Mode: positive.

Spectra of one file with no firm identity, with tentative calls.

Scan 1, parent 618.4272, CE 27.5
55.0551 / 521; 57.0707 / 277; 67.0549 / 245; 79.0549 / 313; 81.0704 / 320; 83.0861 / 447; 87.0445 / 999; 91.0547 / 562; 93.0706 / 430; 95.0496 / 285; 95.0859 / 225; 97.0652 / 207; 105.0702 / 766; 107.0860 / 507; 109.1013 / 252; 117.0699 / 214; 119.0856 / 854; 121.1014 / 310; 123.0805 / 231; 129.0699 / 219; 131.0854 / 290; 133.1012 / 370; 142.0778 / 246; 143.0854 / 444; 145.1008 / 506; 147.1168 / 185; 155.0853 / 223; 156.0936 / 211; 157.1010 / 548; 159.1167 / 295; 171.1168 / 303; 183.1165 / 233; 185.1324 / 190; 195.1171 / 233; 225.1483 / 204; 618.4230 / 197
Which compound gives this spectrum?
Fragments with one fitting formula: 171.1168 C13H15+, 159.1167 C12H15+, 157.1010 C12H13+, 155.0853 C12H11+, 147.1168 C11H15+, 143.0854 C11H11+, 133.1012 C10H13+, 131.0854 C10H11+, 129.0699 C10H9+, 123.0805 C8H11O+, 121.1014 C9H13+, 119.0856 C9H11+, 117.0699 C9H9+, 109.1013 C8H13+, 107.0860 C8H11+, 105.0702 C8H9+, 97.0652 C6H9O+, 95.0859 C7H11+, 95.0496 C6H7O+, 91.0547 C7H7+, 87.0445 C4H7O2+, 83.0861 C6H11+, 81.0704 C6H9+, 79.0549 C6H7+.

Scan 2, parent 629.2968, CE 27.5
86.0970 / 488 (C5H12N+); 91.0547 / 107 (C7H7+); 103.0546 / 52 (C8H7+); 105.0339 / 33; 118.0654 / 277 (C8H8N+); 119.0733 / 70; 120.0809 / 999 (C8H10N+); 130.0652 / 20; 131.0492 / 20; 136.0757 / 69 (C8H10NO+); 146.0599 / 616 (C9H8NO+); 162.0553 / 25; 162.0913 / 217 (C10H12NO+); 167.0852 / 25; 174.1276 / 25; 186.1277 / 24; 188.1434 / 22; 190.0861 / 147 (C11H12NO2+); 203.1542 / 38; 223.0752 / 52 (C15H11O2+); 231.1491 / 121 (C14H19N2O+); 236.1068 / 68 (C16H14NO+); 259.1440 / 410 (C15H19N2O2+); 265.0857 / 43 (C17H13O3+); 275.1387 / 60 (C15H19N2O3+); 282.1124 / 74 (C17H16NO3+); 293.1282 / 19; 295.1650 / 57 (C15H23N2O4+); 299.1389 / 27; 321.1440 / 39; 335.1385 / 107 (C20H19N2O3+); 383.1959 / 31; 395.1966 / 31; 420.2281 / 46 (C25H30N3O3+); 440.2179 / 81 (C24H30N3O5+); 448.2231 / 19
Which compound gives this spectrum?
Likely formula C35H40N4O7 ([M+H]+, ion C35H41N4O7+).

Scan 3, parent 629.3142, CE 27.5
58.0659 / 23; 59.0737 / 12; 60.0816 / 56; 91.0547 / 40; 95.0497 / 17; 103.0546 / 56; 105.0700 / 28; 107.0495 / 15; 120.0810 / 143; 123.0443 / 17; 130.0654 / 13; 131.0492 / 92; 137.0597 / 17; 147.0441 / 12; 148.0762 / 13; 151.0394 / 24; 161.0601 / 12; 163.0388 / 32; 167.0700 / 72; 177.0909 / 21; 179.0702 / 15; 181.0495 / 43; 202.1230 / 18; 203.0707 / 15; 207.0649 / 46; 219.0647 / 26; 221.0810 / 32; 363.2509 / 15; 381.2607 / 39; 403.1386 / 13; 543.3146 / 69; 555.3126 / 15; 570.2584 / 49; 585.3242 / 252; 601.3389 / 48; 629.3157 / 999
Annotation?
Precursor loses CO2 to 585.3242, C3H2O3 to 543.3146. Fragments with one fitting formula: 130.0654 C9H8N+, 123.0443 C7H7O2+, 120.0810 C8H10N+, 107.0495 C7H7O+, 105.0700 C8H9+, 103.0546 C8H7+, 95.0497 C6H7O+, 91.0547 C7H7+.
